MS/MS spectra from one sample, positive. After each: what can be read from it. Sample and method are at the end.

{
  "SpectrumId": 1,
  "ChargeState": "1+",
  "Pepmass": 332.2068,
  "peakList": [[332.2118,0.106],[143.1068,0.258,"C8H15O2+ (C8H15NO4 lost)"],[125.0962,0.078,"C8H13O+"],[113.0597,1.000,"C6H9O2+"],[107.0854,0.055,"C8H11+"],[81.0701,0.041,"C6H9+"]]
}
Likely formula C16H26O6 ([M+NH4]+, ion C16H30NO6+). Confidence 0.85. It comes off at 8.8 min.

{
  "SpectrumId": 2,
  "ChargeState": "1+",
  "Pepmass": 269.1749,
  "peakList": [[237.1487,0.054,"C14H21O3+ (CH4O lost)"],[233.1538,0.080,"C15H21O2+ (2 H2O lost)"],[219.1381,0.118,"C14H19O2+ (CH6O2 lost)"],[201.1277,0.054,"C14H17O+ (CH8O3 lost)"],[183.1169,0.060,"C14H15+ (CH10O4 lost)"],[173.1328,0.042,"C13H17+ (C2H8O4 lost)"],[159.1170,0.146,"C12H15+ (C3H10O4 lost)"],[157.1012,0.045,"C12H13+ (C3H12O4 lost)"],[143.0703,0.061,"C7H11O3+ (C8H14O lost)"],[121.1012,0.150,"C9H13+ (C6H12O4 lost)"],[119.0856,0.065,"C9H11+ (C6H14O4 lost)"],[111.0441,1.000,"C6H7O2+ (C9H18O2 lost)"],[83.0494,0.073,"C5H7O+ (C10H18O3 lost)"]]
}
Likely formula C15H24O4 ([M+H]+, ion C15H25O4+). Confidence 0.75. It comes off at 8.8 min.

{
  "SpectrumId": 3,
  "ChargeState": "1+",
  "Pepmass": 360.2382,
  "peakList": [[227.2201,0.391],[226.2169,0.129,"C14H28NO+ (C4H6O5 lost)"],[225.1487,0.049,"C13H21O3+ (C5H13NO3 lost)"],[183.1017,0.334,"C10H15O3+ (C8H19NO3 lost)"],[165.0914,0.116,"C10H13O2+ (C8H21NO4 lost)"],[155.1064,0.069,"C9H15O2+"],[139.0754,0.320,"C8H11O2+"],[129.0911,0.964,"C7H13O2+"],[125.0598,0.820,"C7H9O2+"],[113.0964,0.057,"C7H13O+"],[97.0650,0.111,"C6H9O+"],[83.0857,1.000,"C6H11+"],[83.0495,0.062,"C5H7O+"]]
}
Likely formula C18H30O6 ([M+NH4]+, ion C18H34NO6+). Confidence 0.83. It comes off at 8.8 min.

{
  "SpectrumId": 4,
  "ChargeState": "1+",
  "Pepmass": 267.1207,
  "peakList": [[267.1205,1.000,"C12H20NaO5+ (precursor)"],[249.1856,0.030],[249.1496,0.018],[231.1742,0.019],[177.0547,0.037],[167.1069,0.018,"C10H15O2+ (C2H5NaO3 lost)"],[149.0599,0.115,"C9H9O2+ (C3H11NaO3 lost)"],[133.1011,0.026,"C10H13+ (C2H7NaO5 lost)"],[123.0808,0.030,"C8H11O+ (C4H9NaO4 lost)"],[121.1012,0.056,"C9H13+ (C3H7NaO5 lost)"],[117.0909,0.029,"C6H13O2+ (C6H7NaO3 lost)"],[107.0855,0.022,"C8H11+ (C4H9NaO5 lost)"],[105.0336,0.166,"C7H5O+ (C5H15NaO4 lost)"],[95.0856,0.029,"C7H11+ (C5H9NaO5 lost)"]]
}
Best ion formula, uncertain: C12H20NaO5+. This ion alone may not settle the call. Confidence 0.70. It comes off at 8.9 min.

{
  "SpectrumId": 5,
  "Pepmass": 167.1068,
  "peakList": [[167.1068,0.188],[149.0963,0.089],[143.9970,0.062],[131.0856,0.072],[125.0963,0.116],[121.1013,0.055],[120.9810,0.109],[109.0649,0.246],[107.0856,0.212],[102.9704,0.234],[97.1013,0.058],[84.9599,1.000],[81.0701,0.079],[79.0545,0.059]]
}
Likely formula C10H14O2 ([M+H]+, ion C10H15O2+). Some main peaks are unassigned, so the spectrum may be mixed. It comes off at 8.9 min.

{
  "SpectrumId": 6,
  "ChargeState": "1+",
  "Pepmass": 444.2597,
  "peakList": [[409.2601,0.406],[409.2206,0.492],[349.2010,0.283,"C20H29O5+ (C2H9NO3 lost)"],[271.1543,0.724,"C14H23O5+ (C8H15NO3 lost)"],[183.1380,1.000,"C11H19O2+"],[165.0911,0.547,"C10H13O2+"],[157.1224,0.229,"C9H17O2+"],[139.1118,0.691,"C9H15O+"],[121.1012,0.281,"C9H13+"],[121.0649,0.608,"C8H9O+"],[117.0547,0.806,"C5H9O3+"],[99.0441,0.382,"C5H7O2+"],[97.0649,0.272,"C6H9O+"],[89.0598,0.312,"C4H9O2+"]]
}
Best ion formula, uncertain: C22H38NO8+. Confidence 0.52. It comes off at 8.9 min.

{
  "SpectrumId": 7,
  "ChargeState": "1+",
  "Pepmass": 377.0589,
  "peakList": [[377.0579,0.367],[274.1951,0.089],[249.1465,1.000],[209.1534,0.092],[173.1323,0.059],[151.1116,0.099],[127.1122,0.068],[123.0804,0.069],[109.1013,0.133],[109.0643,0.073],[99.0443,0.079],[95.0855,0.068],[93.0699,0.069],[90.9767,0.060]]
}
Fragments with one fitting formula: 173.1323 C13H17+, 151.1116 C10H15O+, 127.1122 C8H15O+, 123.0804 C8H11O+, 109.1013 C8H13+, 99.0443 C5H7O2+, 95.0855 C7H11+, 93.0699 C7H9+. It comes off at 9.0 min.

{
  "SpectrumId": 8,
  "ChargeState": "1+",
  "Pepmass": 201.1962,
  "peakList": [[201.1962,0.195,"C11H25N2O+ (precursor)"],[156.1382,0.077,"C9H18NO+ (C2H7N lost)"],[131.9743,0.053],[130.1591,1.000,"C8H20N+ (C3H5NO lost)"],[128.1431,0.118,"C8H18N+ (C3H7NO lost)"],[123.1169,0.052,"C9H15+ (C2H10N2O lost)"],[109.1010,0.052,"C8H13+ (C3H12N2O lost)"],[95.0857,0.054,"C7H11+ (C4H14N2O lost)"],[83.0857,0.057,"C6H11+ (C5H14N2O lost)"],[81.0701,0.058,"C6H9+ (C5H16N2O lost)"]]
}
Likely formula C11H24N2O ([M+H]+, ion C11H25N2O+). Confidence 0.87. It comes off at 9.0 min.

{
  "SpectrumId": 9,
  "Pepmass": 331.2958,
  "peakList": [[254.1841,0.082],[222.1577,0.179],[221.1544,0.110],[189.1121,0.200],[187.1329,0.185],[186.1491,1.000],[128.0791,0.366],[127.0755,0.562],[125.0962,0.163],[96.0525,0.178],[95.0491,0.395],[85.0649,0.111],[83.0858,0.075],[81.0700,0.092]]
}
Fragments with one fitting formula: 127.0755 C7H11O2+, 125.0962 C8H13O+, 95.0491 C6H7O+, 85.0649 C5H9O+, 83.0858 C6H11+, 81.0700 C6H9+. Tentative formulas, best first: C18H39N2O3+ (60% of fragment height). It comes off at 9.0 min.

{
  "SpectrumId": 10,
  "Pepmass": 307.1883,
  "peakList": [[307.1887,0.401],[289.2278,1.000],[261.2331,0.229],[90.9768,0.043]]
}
The ion is C16H28NaO4+. This ion alone may not settle the call. Some main peaks are unassigned, so the spectrum may be mixed. It comes off at 9.0 min.

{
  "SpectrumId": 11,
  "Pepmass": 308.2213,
  "peakList": [[308.2172,0.306],[291.1961,0.098,"C18H27O3+ (NH3 lost)"],[290.2305,0.126],[273.1854,0.053,"C18H25O2+ (H2O + NH3 lost)"],[115.0755,1.000,"C6H11O2+ (C12H19NO lost)"]]
}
Best ion formula, uncertain: C18H30NO3+. This scan alone may not settle the call. Confidence 0.72. It comes off at 9.0 min.

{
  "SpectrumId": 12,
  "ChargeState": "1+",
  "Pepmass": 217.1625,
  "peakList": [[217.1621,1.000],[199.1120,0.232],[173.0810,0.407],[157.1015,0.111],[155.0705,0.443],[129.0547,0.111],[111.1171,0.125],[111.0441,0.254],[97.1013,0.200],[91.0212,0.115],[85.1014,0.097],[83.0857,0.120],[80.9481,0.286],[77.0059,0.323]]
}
Best ion formula, uncertain: C12H25OS+. This spectrum alone may not be enough to confirm it. It comes off at 9.1 min.

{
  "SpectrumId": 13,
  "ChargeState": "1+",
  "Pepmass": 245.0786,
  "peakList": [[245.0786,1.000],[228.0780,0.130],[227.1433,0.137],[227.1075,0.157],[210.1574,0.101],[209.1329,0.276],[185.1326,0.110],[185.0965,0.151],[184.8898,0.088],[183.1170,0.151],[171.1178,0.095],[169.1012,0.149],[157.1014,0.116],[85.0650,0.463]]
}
Best ion formula, uncertain: C12H14NaO4+. This scan alone may not settle the call. It comes off at 9.1 min.

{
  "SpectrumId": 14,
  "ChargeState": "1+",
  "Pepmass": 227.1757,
  "peakList": [[227.1757,0.500,"C12H23N2O2+ (precursor)"],[209.1653,0.315,"C12H21N2O+ (H2O lost)"],[181.1783,0.084],[100.1122,1.000,"C6H14N+ (C6H9NO2 lost)"],[90.9767,0.234],[85.0650,0.075,"C5H9O+ (C7H14N2O lost)"],[83.0857,0.081,"C6H11+ (C6H12N2O2 lost)"]]
}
[M+H]+ of C12H22N2O2; best candidate, uncertain: 1,8-diazacyclotetradecane-2,7-dione, O=C1CCCCC(=O)NCCCCCCN1. Confidence 0.64. It comes off at 9.2 min.
Chance of each structure for C12H22N2O2 [M+H]+: 1,8-diazacyclotetradecane-2,7-dione, O=C1CCCCC(=O)NCCCCCCN1 (0.64); none of these (0.36)

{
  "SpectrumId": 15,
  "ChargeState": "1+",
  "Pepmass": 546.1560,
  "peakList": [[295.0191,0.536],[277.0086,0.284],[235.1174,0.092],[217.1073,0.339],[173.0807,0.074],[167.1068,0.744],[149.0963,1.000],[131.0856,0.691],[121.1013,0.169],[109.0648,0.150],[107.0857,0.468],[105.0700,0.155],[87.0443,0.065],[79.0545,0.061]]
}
Fragments with one fitting formula: 167.1068 C10H15O2+, 149.0963 C10H13O+, 131.0856 C10H11+, 121.1013 C9H13+, 109.0648 C7H9O+, 107.0857 C8H11+, 105.0700 C8H9+, 87.0443 C4H7O2+, 79.0545 C6H7+. Tentative formulas, best first: C17H34NNaO15P+ (100% of fragment height). It comes off at 9.2 min.

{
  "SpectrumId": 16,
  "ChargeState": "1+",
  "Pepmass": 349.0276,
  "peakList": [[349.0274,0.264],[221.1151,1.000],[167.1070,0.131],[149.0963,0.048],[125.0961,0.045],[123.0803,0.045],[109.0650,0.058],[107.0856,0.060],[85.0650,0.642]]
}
Fragments with one fitting formula: 109.0650 C7H9O+, 107.0856 C8H11+, 85.0650 C5H9O+. It comes off at 9.3 min.

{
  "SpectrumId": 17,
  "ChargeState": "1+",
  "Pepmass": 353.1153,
  "peakList": [[251.0473,0.162,"C12H12O4P+ (C5H10O2 lost)"],[103.0755,1.000,"C5H11O2+"],[90.9765,0.062],[80.9480,0.058]]
}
Likely formula C17H21O6P ([M+H]+, ion C17H22O6P+). Class: Organic phosphoric acids and derivatives. Confidence 0.71. It comes off at 9.3 min.
Chance of each structure for C17H21O6P [M+H]+: COCCOCCOP(=O)(Oc1ccccc1)Oc1ccccc1 (in silico) (0.18); none of these (0.82)

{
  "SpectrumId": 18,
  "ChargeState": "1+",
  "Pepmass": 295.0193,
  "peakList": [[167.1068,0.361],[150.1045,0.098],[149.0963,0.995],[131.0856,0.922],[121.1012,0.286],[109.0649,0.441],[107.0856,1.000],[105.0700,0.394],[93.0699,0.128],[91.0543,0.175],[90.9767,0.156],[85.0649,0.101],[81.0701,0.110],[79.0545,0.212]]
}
Fragments with one fitting formula: 93.0699 C7H9+, 91.0543 C7H7+, 85.0649 C5H9O+, 81.0701 C6H9+, 79.0545 C6H7+. Possible markers: 91.0543 (benzyl or tropylium). It comes off at 9.3 min.

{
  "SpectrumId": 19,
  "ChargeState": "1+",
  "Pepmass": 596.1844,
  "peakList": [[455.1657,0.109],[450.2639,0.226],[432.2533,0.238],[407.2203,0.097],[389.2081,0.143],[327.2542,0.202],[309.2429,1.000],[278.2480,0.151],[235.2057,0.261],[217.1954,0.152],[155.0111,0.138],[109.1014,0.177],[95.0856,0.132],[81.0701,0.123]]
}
Neutral losses: C2H8NO4P to 455.1657. Fragments with one fitting formula: 109.1014 C8H13+, 95.0856 C7H11+, 81.0701 C6H9+. It comes off at 9.3 min.

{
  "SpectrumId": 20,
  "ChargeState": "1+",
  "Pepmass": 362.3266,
  "peakList": [[362.3278,1.000,"C20H44NO4+ (precursor)"],[262.2153,0.033],[226.9522,0.033],[183.1016,0.037],[165.0912,0.054],[158.9647,0.061],[155.0709,0.029],[120.1021,0.139,"C5H14NO2+"],[109.0650,0.033,"C7H9O+"],[107.0855,0.046,"C8H11+"],[102.0915,0.070,"C5H12NO+"],[97.0651,0.035,"C6H9O+"],[95.0859,0.037,"C7H11+"],[90.9769,0.121]]
}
Best ion formula, uncertain: C20H44NO4+. Confidence 0.66. It comes off at 9.3 min.

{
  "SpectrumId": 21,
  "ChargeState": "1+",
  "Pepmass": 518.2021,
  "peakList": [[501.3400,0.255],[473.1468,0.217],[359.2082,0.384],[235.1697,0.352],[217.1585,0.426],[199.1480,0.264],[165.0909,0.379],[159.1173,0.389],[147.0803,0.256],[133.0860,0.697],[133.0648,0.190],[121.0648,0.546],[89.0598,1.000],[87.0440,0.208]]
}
Tentative formulas, best first: C26H32NO10+ (86% of fragment height). Under C26H32NO10+: assigned ions: 235.1697 C15H23O2+, 217.1585 C15H21O+, 199.1480 C15H19+, 165.0909 C10H13O2+, 159.1173 C12H15+, 147.0803 C10H11O+, 133.0860 C6H13O3+, 133.0648 C9H9O+, 121.0648 C8H9O+, 89.0598 C4H9O2+, 87.0440 C4H7O2+. It comes off at 9.3 min.

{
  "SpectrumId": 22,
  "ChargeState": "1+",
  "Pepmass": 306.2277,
  "peakList": [[289.1808,0.083],[274.2013,0.118,"C14H28NO4+ (CH4O lost)"],[253.1173,0.052],[243.1577,0.080],[213.1487,0.970,"C12H21O3+ (C3H11NO2 lost)"],[199.1330,1.000],[181.1225,0.058],[137.0964,0.073,"C9H13O+ (C6H19NO4 lost)"],[119.0857,0.086,"C9H11+ (C6H21NO5 lost)"],[109.1012,0.130,"C8H13+ (C7H19NO5 lost)"],[103.0755,0.154,"C5H11O2+"],[103.0392,0.076,"C4H7O3+"],[99.0442,0.089,"C5H7O2+"],[95.0857,0.080,"C7H11+"]]
}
The ion is C15H32NO5+. This ion alone may not settle the call. Confidence 0.95. It comes off at 9.4 min.

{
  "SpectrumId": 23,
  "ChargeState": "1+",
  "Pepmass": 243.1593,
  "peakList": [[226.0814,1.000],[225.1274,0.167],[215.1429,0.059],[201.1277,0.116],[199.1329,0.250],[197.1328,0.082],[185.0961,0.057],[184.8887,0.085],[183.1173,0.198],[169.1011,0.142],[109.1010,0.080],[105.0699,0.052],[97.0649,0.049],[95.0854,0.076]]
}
Best ion formula, uncertain: C13H23O4+. It comes off at 9.4 min.

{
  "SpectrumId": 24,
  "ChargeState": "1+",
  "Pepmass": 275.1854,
  "peakList": [[257.1531,0.298],[229.1578,0.090],[199.1329,1.000,"C11H19O3+ (C3H8O2 lost)"],[159.1171,0.098,"C12H15+ (C2H12O5 lost)"],[145.1020,0.099,"C11H13+ (C3H14O5 lost)"],[135.1170,0.094,"C10H15+ (C4H12O5 lost)"],[133.1007,0.108,"C10H13+ (C4H14O5 lost)"],[131.0853,0.103,"C10H11+ (C4H16O5 lost)"],[119.0854,0.141,"C9H11+ (C5H16O5 lost)"],[113.0596,0.148,"C6H9O2+ (C8H18O3 lost)"],[109.1014,0.269,"C8H13+ (C6H14O5 lost)"],[105.0699,0.108,"C8H9+ (C6H18O5 lost)"],[95.0856,0.154,"C7H11+ (C7H16O5 lost)"],[81.0701,0.129,"C6H9+ (C8H18O5 lost)"]]
}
Likely formula C14H26O5 ([M+H]+, ion C14H27O5+). Confidence 0.84. It comes off at 9.4 min.

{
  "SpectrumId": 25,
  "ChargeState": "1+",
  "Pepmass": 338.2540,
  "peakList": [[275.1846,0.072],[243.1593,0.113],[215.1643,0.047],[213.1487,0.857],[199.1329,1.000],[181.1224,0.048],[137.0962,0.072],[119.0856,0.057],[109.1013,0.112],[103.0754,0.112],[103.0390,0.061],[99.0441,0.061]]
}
Likely formula C16H32O6 ([M+NH4]+, ion C16H36NO6+). Some main peaks are unassigned, so the spectrum may be mixed. It comes off at 9.4 min.

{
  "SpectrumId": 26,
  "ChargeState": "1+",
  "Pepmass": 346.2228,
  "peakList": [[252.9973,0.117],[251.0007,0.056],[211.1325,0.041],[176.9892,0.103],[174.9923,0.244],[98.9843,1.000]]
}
The ion is C17H32NO6+. This scan alone may not settle the call. Some main peaks are unassigned, so the spectrum may be mixed. It comes off at 9.4 min.

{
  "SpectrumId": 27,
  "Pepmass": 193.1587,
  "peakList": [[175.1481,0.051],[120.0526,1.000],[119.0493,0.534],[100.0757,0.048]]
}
The ion is C13H21O+. This scan alone may not settle the call. Some main peaks are unassigned, so the spectrum may be mixed. It comes off at 9.4 min.

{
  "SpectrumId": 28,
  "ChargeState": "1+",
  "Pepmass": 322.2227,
  "peakList": [[305.1989,0.046],[217.1072,0.068],[199.1692,0.064,"C12H23O2+ (C3H9NO4 lost)"],[187.0966,1.000],[163.1330,0.123,"C8H19O3+ (C7H13NO3 lost)"],[161.0810,0.206,"C7H13O4+ (C8H19NO2 lost)"],[155.0704,0.285,"C8H11O3+ (C7H21NO3 lost)"],[145.1225,0.220,"C8H17O2+ (C7H15NO4 lost)"],[143.0704,0.188,"C7H11O3+ (C8H21NO3 lost)"],[129.0547,0.125,"C6H9O3+ (C9H23NO3 lost)"],[115.0755,0.183,"C6H11O2+"],[111.0441,0.250,"C6H7O2+"],[89.0598,0.178,"C4H9O2+"],[83.0494,0.046,"C5H7O+"]]
}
The ion is C15H32NO6+. Confidence 1.00. It comes off at 9.5 min.

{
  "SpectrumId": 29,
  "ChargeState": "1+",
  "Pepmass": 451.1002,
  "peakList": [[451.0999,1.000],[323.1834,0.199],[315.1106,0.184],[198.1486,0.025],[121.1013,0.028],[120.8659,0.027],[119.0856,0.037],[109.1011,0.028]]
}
Best ion formula, uncertain: C22H20NaO9+. This ion alone may not settle the call. It comes off at 9.5 min.

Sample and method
Source given for the study: environmental samples
Instrument: Q Exactive
Sample: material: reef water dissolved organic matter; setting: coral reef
Project: Moorea2021 Diel PearlJam Recharge
MassIVE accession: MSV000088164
